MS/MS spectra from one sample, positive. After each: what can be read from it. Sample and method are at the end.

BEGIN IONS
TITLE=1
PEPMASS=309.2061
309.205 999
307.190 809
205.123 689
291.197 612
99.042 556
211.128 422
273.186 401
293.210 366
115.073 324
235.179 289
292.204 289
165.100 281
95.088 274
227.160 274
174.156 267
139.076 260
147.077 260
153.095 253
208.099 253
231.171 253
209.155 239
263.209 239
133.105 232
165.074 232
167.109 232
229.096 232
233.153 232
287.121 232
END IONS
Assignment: Precursor loses H2O to 291.197, 2 H2O to 273.186. Ion formula probably C18H29O4+. Retention time: 4.1 min.

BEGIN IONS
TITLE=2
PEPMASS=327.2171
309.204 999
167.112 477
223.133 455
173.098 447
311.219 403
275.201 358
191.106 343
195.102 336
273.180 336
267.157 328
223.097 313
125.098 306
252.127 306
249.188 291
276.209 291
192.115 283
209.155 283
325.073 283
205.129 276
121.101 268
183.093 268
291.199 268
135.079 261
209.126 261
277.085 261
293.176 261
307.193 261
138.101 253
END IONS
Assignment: Precursor loses 2 H2O to 291.199. Ion formula probably C18H31O5+. Some main peaks are unassigned, so the spectrum may be mixed. Retention time: 4.1 min.

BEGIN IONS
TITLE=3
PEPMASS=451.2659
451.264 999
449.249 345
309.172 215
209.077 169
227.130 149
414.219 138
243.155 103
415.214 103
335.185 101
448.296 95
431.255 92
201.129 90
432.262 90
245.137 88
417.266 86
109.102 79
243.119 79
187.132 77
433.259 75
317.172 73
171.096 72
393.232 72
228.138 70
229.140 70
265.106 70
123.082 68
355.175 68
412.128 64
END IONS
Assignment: Precursor loses H2O to 433.259. Small ions: 109.102 C8H13+. Formula candidates: C23H40NaO7+ (score 0.18, explains 72%). Retention time: 4.1 min.

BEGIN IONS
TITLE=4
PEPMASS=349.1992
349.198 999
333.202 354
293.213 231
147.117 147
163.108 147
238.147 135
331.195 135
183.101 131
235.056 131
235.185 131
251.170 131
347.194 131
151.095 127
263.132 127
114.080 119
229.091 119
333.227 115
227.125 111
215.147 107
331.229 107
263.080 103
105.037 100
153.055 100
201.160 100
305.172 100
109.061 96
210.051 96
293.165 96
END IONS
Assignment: Ion formula probably C20H29O5+. A better scan would help confirm this. Some main peaks are unassigned, so the spectrum may be mixed. Retention time: 4.1 min.

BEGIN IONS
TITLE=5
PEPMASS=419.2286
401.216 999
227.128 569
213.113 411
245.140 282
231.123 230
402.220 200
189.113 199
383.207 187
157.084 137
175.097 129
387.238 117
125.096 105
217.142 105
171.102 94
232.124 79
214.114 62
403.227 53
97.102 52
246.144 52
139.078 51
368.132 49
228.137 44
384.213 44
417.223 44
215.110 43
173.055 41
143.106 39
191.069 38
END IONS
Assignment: Precursor loses H2O to 401.216, 2 H2O to 383.207. Ion formula probably C20H35O9+. Retention time: 4.1 min.

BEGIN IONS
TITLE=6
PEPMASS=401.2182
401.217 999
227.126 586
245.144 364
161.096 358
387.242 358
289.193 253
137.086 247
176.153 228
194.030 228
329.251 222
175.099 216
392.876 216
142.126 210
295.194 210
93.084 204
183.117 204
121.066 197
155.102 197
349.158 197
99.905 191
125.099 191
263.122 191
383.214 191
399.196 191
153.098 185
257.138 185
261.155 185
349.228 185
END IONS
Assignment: Ion formula probably C20H33O8+. This ion alone may not settle the call. Some main peaks are unassigned, so the spectrum may be mixed. Retention time: 4.1 min.

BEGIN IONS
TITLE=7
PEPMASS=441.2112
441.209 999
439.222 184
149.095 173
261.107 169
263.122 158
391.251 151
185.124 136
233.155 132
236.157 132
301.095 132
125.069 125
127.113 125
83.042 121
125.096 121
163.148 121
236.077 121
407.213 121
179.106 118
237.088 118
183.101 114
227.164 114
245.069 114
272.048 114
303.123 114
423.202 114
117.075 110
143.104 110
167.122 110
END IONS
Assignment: Precursor loses H2O to 423.202. Ion formula probably C20H34NaO9+. This ion alone may not settle the call. (p = 0.89). Retention time: 4.1 min.

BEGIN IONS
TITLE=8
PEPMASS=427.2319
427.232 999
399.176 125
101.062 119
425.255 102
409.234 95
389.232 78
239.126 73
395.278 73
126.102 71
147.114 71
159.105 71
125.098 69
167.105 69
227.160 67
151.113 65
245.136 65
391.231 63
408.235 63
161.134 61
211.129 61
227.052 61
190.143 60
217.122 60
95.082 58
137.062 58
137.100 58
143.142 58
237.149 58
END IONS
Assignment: Composition C20H36NaO8+; not identified further. This ion alone may not settle the call. Retention time: 4.1 min.

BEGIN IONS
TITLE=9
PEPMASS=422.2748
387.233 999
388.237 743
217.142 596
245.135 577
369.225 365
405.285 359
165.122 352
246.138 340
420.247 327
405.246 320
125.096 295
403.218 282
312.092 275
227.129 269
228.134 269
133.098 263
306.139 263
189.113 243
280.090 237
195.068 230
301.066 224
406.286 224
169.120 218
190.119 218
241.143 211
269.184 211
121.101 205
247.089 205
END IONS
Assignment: Precursor loses NH3 to 405.246. Composition C20H40NO8+; not identified further. A better scan would help confirm this. Retention time: 4.1 min.

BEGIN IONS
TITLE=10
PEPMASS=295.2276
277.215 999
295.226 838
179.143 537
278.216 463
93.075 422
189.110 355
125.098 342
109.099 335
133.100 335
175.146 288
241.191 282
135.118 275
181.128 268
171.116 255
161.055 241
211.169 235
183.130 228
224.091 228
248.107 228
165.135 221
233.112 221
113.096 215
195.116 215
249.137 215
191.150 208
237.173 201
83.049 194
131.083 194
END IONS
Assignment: Precursor loses H2O to 277.215. Ion formula probably C18H31O3+. Retention time: 4.2 min.

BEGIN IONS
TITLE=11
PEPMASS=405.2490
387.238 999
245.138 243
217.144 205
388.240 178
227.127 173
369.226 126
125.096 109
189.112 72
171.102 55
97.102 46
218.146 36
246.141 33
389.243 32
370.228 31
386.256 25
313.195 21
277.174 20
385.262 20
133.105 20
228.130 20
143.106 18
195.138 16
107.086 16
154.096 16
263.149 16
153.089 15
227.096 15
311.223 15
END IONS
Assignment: Precursor loses H2O to 387.238, 2 H2O to 369.226. Ion formula probably C20H37O8+. Retention time: 4.2 min.

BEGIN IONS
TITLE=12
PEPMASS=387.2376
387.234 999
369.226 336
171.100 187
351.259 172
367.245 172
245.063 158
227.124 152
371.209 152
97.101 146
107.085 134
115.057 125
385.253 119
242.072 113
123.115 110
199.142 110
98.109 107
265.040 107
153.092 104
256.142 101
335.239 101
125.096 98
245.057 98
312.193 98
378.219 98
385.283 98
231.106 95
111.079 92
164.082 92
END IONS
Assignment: Precursor loses H2O to 369.226. Composition C20H35O7+; not identified further. This ion alone may not settle the call. Retention time: 4.2 min.

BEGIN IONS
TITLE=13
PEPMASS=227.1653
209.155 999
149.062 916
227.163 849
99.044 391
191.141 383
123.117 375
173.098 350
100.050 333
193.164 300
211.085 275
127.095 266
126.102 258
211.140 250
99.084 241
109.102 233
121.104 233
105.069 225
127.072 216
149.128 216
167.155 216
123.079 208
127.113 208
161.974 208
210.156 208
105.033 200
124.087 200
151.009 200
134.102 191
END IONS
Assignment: Precursor loses H2O to 209.155. Ion formula probably C13H23O3+. Some main peaks are unassigned, so the spectrum may be mixed. Retention time: 4.2 min.

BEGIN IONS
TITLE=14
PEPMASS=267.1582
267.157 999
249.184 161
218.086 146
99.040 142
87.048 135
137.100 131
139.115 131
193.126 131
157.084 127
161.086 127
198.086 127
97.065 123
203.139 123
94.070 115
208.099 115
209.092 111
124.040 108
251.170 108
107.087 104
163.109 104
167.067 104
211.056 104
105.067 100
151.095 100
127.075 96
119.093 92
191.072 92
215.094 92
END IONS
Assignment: Ion formula probably C15H23O4+. A better scan would help confirm this. Some main peaks are unassigned, so the spectrum may be mixed. Retention time: 4.2 min.

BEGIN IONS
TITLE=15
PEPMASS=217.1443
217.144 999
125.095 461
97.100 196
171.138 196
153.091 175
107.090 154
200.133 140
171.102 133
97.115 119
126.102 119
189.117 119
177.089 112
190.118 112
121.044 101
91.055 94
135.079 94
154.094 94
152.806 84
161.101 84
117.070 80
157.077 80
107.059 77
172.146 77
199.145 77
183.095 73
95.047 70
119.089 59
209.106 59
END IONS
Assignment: Precursor loses CH2O2 to 171.138, C2H6O to 171.102. Likely formula C11H20O4 ([M+H]+, ion C11H21O4+). Retention time: 4.3 min.

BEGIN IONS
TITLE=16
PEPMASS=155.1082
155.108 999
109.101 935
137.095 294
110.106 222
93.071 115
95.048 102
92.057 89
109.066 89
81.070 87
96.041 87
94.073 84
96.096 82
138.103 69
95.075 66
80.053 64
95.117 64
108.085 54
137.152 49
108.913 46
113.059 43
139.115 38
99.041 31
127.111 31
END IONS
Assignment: Likely formula C9H14O2 ([M+H]+, ion C9H15O2+). A better scan would help confirm this. (p = 0.86). Retention time: 4.3 min.
Possible structures for C9H14O2 [M+H]+ (probability): 4-methyl-2-propan-2-yl-2,3-dihydropyran-6-one, CC1=CC(=O)OC(C(C)C)C1 0.30; 2-nonen-4-olide, CCCCCC1C=CC(=O)O1 0.13; 2-butan-2-yl-2,3-dihydropyran-6-one, CCC(C)C1CC=CC(=O)O1 0.03; 2-butyl-3-methyl-2H-furan-5-one, CCCCC1OC(=O)C=C1C 0.03; 2-(3-methylcyclohexen-1-yl)acetic acid, CC1C=C(CC(=O)O)CCC1 0.03; none of these 0.48

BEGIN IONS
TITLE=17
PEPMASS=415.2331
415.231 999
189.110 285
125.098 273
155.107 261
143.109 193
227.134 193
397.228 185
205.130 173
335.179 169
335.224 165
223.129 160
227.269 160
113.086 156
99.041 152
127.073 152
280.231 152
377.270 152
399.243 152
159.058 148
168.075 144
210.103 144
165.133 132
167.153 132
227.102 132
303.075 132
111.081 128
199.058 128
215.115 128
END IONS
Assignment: Composition C21H35O8+; not identified further. A better scan would help confirm this. Some main peaks are unassigned, so the spectrum may be mixed. Retention time: 4.3 min.

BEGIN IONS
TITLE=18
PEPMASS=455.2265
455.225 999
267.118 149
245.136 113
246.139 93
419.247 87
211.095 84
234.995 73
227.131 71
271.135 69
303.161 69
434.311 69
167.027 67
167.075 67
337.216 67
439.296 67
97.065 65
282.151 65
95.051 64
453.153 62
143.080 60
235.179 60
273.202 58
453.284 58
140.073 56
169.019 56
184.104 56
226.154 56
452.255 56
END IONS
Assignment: Ion formula probably C21H36NaO9+. This ion alone may not settle the call. Retention time: 4.3 min.

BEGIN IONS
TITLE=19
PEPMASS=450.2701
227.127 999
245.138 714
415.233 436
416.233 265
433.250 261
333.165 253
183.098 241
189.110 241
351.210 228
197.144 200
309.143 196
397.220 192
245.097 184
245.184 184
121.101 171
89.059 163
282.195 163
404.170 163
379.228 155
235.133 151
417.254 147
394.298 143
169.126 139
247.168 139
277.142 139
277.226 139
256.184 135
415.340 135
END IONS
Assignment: Precursor loses H2O + NH3 to 415.233. Composition C21H40NO9+; not identified further. Likely class: Glycerolipids. A better scan would help confirm this. (p = 0.98). Retention time: 4.3 min.

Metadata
Instrument: maXis
Sample: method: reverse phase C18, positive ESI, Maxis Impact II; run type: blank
Project: Lululemon clothes study
Repository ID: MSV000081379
